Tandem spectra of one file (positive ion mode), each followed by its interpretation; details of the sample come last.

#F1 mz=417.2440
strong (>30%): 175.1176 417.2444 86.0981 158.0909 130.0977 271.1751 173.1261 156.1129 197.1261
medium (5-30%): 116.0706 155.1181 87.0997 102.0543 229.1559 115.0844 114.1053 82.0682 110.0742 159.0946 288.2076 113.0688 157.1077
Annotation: Composition C17H33N6O6+; not identified further. A better scan would help confirm this. tR 2.4 min.

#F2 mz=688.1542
strong (>30%): 261.1259
medium (5-30%): 686.1573 262.1292 136.0617 [C5H6N5+] 348.0684 588.1764 [C18H36N7O9P2S+ loss of C3O4] 413.0591 159.0582 [C6H11N2OS+] 688.1642 557.1047 395.0433 570.1522 437.1582 263.1244 459.1363
weak (<5%): 184.0983 589.1909 349.0920 412.0102 325.9365 226.1249 163.1249
Annotation: [M+H]+ of C21H35N7O13P2S; best candidate, uncertain: 3'-Dephosphocoenzyme A, CC(C)(COP(=O)(O)OP(=O)(O)OCC1OC(n2cnc3c(N)ncnc32)C(O)C1O)C(O)C(=O)NCCC(=O)NCCS. A better scan would help confirm this. tR 2.4 min.
Ranked candidates for C21H35N7O13P2S [M+H]+: 3'-Dephosphocoenzyme A, CC(C)(COP(=O)(O)OP(=O)(O)OCC1OC(n2cnc3c(N)ncnc32)C(O)C1O)C(O)C(=O)NCCC(=O)NCCS 0.61 | something else 0.39

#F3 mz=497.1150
strong (>30%): 136.0616 [C5H6N5+]
medium (5-30%): 437.1505 348.0667 428.0347 177.0325 335.0896 159.0622 306.0736 [C11H17NO7P+] 293.0934 231.0453 438.1528 137.0695 243.0455 155.0696
weak (<5%): 130.0520 136.0257 321.6652 378.0172 178.0389 261.1258 294.1007 [C13H17N3O3P+] 184.1011
Annotation: Ion formula probably C18H22N6O9P+. A better scan would help confirm this. tR 2.5 min.
Ranked candidates for C18H21N6O9P [M+H]+: 2-Amino-3-hydroxy-4-methylbenzoyl-AMP, Cc1ccc(C(=O)OP(=O)(O)OCC2OC(n3cnc4c(N)ncnc43)C(O)C2O)c(N)c1O 0.28 | Cc1ncc(COP(=O)(O)OC2C(CO)OC(n3cnc4c(N)ncnc43)C2O)c(C=O)c1O 0.05 | something else 0.67

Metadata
Sample origin: Mus musculus
Mass spectrometer: maXis 4G
Preparation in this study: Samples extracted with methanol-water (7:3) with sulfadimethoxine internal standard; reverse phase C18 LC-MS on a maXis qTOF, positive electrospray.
Treatment: glycocholic acid gavage
Material: liver
Extract: methanol-water (7:3)
Data set: Bile acids gavage experiment
Tags: bile acids, mice
MassIVE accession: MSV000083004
